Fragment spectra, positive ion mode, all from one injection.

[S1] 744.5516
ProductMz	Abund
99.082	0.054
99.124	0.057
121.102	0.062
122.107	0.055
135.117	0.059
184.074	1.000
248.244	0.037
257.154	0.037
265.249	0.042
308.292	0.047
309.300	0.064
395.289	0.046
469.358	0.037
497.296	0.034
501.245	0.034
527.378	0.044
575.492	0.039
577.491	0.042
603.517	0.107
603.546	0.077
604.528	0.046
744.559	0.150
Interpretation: Composition C41H79NO8P+; not identified further. Elutes at 23.8 min.

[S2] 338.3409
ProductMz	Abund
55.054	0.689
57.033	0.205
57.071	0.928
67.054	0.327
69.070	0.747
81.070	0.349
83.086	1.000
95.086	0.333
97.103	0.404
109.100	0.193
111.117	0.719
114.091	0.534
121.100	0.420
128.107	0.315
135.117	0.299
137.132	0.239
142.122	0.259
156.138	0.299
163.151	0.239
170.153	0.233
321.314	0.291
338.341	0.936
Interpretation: Composition C22H44NO+; not identified further. Estimated probability 1.00. Elutes at 24.0 min.
Peaks:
- m/z 338.341 C22H44NO+ (precursor)
- m/z 321.314 C22H41O+ loss of NH3
- m/z 170.153 C10H20NO+ loss of C12H24
- m/z 156.138 C9H18NO+ loss of C13H26
- m/z 142.122 C8H16NO+ loss of C14H28
- m/z 137.132 C10H17+
- m/z 135.117 C10H15+
- m/z 128.107 C7H14NO+
- m/z 114.091 C6H12NO+
- m/z 111.117 C8H15+
- m/z 109.100 C8H13+
- m/z 81.070 C6H9+
- m/z 69.070 C5H9+
- m/z 67.054 C5H7+
- m/z 57.033 C3H5O+
- m/z 55.054 C4H7+

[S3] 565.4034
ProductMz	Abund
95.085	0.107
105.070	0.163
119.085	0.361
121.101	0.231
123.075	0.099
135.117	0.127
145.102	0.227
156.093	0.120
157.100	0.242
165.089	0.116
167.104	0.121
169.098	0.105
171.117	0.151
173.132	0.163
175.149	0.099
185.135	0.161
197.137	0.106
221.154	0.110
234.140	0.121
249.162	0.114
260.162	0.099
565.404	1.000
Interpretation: Tentative composition C40H53O2+. This ion alone may not settle the call. Elutes at 24.0 min.

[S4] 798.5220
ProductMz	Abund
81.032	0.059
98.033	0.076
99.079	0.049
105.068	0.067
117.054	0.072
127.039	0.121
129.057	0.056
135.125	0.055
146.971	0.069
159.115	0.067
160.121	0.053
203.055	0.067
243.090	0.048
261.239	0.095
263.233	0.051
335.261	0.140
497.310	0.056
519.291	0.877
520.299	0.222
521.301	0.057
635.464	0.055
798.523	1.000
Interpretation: Tentative composition C43H77NO10P+. A better scan would help confirm this. Elutes at 24.0 min.

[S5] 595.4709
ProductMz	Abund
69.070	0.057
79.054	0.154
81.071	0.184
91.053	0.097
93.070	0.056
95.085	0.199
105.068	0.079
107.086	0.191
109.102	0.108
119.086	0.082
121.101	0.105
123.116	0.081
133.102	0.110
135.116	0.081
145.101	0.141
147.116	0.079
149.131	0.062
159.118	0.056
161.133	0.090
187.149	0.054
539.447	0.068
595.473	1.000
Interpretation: Tentative composition C39H63O4+. Elutes at 24.1 min.
Peaks:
- m/z 595.473 C39H63O4+ (precursor)
- m/z 149.131 C11H17+
- m/z 147.116 C11H15+
- m/z 145.101 C11H13+
- m/z 135.116 C10H15+
- m/z 133.102 C10H13+
- m/z 123.116 C9H15+
- m/z 121.101 C9H13+
- m/z 107.086 C8H11+
- m/z 95.085 C7H11+
- m/z 93.070 C7H9+
- m/z 91.053 C7H7+
- m/z 79.054 C6H7+
- m/z 69.070 C5H9+

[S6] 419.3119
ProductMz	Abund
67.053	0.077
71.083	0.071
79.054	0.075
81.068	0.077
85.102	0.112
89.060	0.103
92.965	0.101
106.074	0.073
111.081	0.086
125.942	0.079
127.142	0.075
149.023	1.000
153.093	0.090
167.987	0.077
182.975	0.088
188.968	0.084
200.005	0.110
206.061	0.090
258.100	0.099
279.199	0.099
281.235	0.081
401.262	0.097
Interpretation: Tentative composition C24H44NaO4+. Elutes at 23.8 min.

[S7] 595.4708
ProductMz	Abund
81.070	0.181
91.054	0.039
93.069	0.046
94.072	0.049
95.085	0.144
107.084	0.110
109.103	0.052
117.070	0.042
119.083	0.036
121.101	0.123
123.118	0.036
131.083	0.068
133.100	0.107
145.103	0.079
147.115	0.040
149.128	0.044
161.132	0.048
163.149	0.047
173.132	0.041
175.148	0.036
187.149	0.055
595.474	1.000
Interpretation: Low-mass fragments fit 173.132 C13H17+, 161.132 C12H17+, 149.128 C6H17N2O2+, 121.101 C9H13+, 117.070 C9H9+, 93.069 C7H9+, 91.054 C7H7+, 81.070 C6H9+. Commonly read as 91.054 (benzyl or tropylium), though other structures fit. Elutes at 23.8 min.

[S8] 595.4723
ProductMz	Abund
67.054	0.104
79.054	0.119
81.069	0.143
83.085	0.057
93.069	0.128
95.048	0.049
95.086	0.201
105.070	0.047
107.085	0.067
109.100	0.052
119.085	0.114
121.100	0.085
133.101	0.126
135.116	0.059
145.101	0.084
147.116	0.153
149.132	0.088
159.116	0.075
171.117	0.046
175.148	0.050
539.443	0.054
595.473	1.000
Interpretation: Tentative composition C39H63O4+. Elutes at 24.1 min.
Peaks:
- m/z 595.473 C39H63O4+ (precursor)
- m/z 539.443 C36H59O3+ loss of C3H4O
- m/z 175.148 C13H19+
- m/z 159.116 C12H15+
- m/z 149.132 C11H17+
- m/z 147.116 C11H15+
- m/z 145.101 C11H13+
- m/z 135.116 C10H15+
- m/z 133.101 C10H13+
- m/z 121.100 C9H13+
- m/z 119.085 C9H11+
- m/z 109.100 C8H13+
- m/z 107.085 C8H11+
- m/z 105.070 C8H9+
- m/z 95.086 C7H11+
- m/z 93.069 C7H9+
- m/z 83.085 C6H11+
- m/z 81.069 C6H9+
- m/z 79.054 C6H7+
- m/z 67.054 C5H7+

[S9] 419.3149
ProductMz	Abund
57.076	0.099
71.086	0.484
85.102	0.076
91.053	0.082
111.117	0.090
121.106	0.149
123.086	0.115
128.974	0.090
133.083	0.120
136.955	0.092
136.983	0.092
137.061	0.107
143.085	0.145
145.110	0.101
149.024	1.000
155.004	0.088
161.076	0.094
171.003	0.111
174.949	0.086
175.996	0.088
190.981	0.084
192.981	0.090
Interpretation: Ion C26H43O4+, likely [M+H]+ of C26H42O4; structure open. Likely class: Benzene and substituted derivatives. Estimated probability 0.73. Elutes at 23.7 min.
Peaks:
- m/z 149.024 C8H5O3+
- m/z 143.085 C11H11+
- m/z 111.117 C8H15+
- m/z 71.086 C5H11+

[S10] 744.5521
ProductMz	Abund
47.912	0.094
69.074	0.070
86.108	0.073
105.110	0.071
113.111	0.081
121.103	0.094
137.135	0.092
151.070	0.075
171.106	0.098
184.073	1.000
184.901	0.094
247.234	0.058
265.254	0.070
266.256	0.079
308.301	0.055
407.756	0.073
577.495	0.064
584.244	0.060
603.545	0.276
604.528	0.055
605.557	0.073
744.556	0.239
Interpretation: Tentative composition C41H79NO8P+. Likely class: Glycerophospholipids. Estimated probability 0.75. Elutes at 23.8 min.
Peaks:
- m/z 744.556 C41H79NO8P+ (precursor)
- m/z 604.528 C38H70NO4+ loss of C3H9O4P
- m/z 603.545 C36H76O4P+ loss of C5H3NO4
- m/z 184.073 C5H15NO4P+

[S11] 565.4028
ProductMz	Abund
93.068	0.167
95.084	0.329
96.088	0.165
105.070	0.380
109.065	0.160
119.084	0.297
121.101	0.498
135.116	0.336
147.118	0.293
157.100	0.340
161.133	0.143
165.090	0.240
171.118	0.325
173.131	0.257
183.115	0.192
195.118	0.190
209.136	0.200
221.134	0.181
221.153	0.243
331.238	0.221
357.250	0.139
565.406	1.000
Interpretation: Low-mass fragments fit 135.116 C10H15+, 109.065 C7H9O+, 105.070 C8H9+. Elutes at 24.0 min.

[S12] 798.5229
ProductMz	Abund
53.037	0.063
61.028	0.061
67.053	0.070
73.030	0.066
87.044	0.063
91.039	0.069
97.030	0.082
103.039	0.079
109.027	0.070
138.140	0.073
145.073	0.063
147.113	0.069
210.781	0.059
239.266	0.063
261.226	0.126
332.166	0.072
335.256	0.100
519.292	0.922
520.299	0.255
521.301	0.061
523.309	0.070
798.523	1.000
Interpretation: Tentative composition C43H77NO10P+. A better scan would help confirm this. Elutes at 24.0 min.

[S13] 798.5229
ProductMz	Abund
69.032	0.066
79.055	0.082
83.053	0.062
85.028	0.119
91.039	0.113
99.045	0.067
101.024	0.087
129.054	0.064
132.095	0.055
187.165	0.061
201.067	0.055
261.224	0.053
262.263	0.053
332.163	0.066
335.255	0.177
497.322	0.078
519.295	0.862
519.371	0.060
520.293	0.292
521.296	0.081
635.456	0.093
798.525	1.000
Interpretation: Low-mass fragments fit 129.054 C6H9O3+, 91.039 C3H7O3+. Elutes at 23.8 min.

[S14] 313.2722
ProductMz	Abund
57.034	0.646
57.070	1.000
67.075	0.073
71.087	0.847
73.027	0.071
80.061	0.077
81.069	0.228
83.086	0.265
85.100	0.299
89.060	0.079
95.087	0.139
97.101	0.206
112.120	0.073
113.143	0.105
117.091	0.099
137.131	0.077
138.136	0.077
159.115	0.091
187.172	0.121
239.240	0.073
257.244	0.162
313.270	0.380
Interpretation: Composition C19H37O3+; not identified further. A better scan would help confirm this. Estimated probability 0.98. Elutes at 24.1 min.
Peaks:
- m/z 313.270 C19H37O3+ (precursor)
- m/z 117.091 C6H13O2+ loss of C13H24O
- m/z 97.101 C7H13+
- m/z 85.100 C6H13+
- m/z 83.086 C6H11+
- m/z 81.069 C6H9+
- m/z 57.070 C4H9+
- m/z 57.034 C3H5O+

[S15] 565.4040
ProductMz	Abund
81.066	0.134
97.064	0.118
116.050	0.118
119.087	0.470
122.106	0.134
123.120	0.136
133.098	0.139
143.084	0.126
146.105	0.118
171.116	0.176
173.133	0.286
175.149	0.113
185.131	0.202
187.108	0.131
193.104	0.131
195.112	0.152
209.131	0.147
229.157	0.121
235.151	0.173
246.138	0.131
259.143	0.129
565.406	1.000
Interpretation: Low-mass fragments fit 171.116 C13H15+, 97.064 C6H9O+. Elutes at 24.0 min.

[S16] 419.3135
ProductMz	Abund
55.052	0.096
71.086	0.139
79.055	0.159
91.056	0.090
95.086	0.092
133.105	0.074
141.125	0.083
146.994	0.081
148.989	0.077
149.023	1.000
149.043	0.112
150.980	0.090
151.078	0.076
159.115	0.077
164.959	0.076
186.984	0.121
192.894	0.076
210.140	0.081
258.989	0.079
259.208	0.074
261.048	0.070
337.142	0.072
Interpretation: Ion C26H43O4+, likely [M+H]+ of C26H42O4; structure open. Likely class: Benzene and substituted derivatives. Estimated probability 0.81. Elutes at 24.0 min.
Peaks:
- m/z 149.023 C8H5O3+
- m/z 79.055 C6H7+
- m/z 71.086 C5H11+

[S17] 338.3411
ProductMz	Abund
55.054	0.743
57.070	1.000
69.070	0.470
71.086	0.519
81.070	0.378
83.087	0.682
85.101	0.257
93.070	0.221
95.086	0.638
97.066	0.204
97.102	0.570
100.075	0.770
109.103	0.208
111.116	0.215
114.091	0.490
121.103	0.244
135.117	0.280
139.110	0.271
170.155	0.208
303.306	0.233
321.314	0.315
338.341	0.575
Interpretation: Tentatively the lipid FA 22:1 amide (C22H43NO, [M+H]+). Estimated probability 0.52. Elutes at 24.0 min.
Peaks:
- m/z 338.341 C22H44NO+ (precursor)
- m/z 321.314 C22H41O+ loss of NH3
- m/z 135.117 C10H15+
- m/z 114.091 C6H12NO+
- m/z 111.116 C8H15+
- m/z 100.075 C5H10NO+
- m/z 97.102 C7H13+
- m/z 95.086 C7H11+
- m/z 93.070 C7H9+
- m/z 85.101 C6H13+
- m/z 81.070 C6H9+
- m/z 71.086 C5H11+
- m/z 69.070 C5H9+
- m/z 57.070 C4H9+
- m/z 55.054 C4H7+

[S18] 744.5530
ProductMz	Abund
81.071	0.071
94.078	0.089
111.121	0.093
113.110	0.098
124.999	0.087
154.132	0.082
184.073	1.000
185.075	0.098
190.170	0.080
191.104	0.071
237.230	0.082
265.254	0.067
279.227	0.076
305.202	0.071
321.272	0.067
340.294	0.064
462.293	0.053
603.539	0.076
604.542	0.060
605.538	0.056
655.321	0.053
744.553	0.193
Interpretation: Tentative composition C41H79NO8P+. Likely class: Glycerophospholipids. Estimated probability 0.77. Elutes at 23.9 min.
Peaks:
- m/z 744.553 C41H79NO8P+ (precursor)
- m/z 604.542 C35H75NO4P+ loss of C6H4O4
- m/z 184.073 C5H15NO4P+
- m/z 124.999 C2H6O4P+

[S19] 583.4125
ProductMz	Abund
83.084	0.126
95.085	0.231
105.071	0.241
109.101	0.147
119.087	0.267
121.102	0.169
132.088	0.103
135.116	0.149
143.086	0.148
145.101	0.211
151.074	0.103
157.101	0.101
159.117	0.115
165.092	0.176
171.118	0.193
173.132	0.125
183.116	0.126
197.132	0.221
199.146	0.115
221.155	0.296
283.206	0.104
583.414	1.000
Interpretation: Tentative composition C40H55O3+. Elutes at 24.0 min.

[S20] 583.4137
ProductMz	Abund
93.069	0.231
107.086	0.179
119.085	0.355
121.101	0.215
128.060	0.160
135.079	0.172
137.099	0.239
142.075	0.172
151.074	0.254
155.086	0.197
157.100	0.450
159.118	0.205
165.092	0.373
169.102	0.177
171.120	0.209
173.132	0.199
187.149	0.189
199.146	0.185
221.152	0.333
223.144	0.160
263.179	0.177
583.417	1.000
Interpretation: Low-mass fragments fit 173.132 C13H17+, 121.101 C9H13+, 119.085 C9H11+, 93.069 C7H9+. Elutes at 24.0 min.

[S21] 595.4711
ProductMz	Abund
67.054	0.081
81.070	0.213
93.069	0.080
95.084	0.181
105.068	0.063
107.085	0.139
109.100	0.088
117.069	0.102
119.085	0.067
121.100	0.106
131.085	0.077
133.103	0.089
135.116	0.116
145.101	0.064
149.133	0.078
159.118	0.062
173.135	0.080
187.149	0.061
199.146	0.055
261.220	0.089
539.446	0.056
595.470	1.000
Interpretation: Tentative composition C39H63O4+. Elutes at 23.8 min.

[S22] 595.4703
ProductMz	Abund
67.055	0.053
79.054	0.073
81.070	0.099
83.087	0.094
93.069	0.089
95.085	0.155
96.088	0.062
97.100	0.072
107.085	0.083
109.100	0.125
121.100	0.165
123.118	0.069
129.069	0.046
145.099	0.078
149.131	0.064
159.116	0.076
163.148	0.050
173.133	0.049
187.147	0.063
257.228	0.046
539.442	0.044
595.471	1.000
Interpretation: Ion C39H63O4+, likely [M+H-H2O]+ of C39H64O5; structure open. Likely class: Glycerolipids. Estimated probability 0.80. Elutes at 23.9 min.
Peaks:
- m/z 595.471 C39H63O4+ (precursor)
- m/z 187.147 C14H19+
- m/z 163.148 C12H19+
- m/z 159.116 C12H15+
- m/z 149.131 C11H17+
- m/z 129.069 C10H9+
- m/z 121.100 C9H13+
- m/z 107.085 C8H11+
- m/z 97.100 C7H13+
- m/z 95.085 C7H11+
- m/z 93.069 C7H9+
- m/z 81.070 C6H9+
- m/z 79.054 C6H7+
- m/z 67.055 C5H7+

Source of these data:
Organism or sample type: Nepenthes x ventrata
MS platform: Bruker Daltonics maXis series
Extract: polar (methanol buffer)
Treatment: untreated (no prey)
Material: leaf blade
Time: 72 h
Method: concentrated injection, positive mode
Project: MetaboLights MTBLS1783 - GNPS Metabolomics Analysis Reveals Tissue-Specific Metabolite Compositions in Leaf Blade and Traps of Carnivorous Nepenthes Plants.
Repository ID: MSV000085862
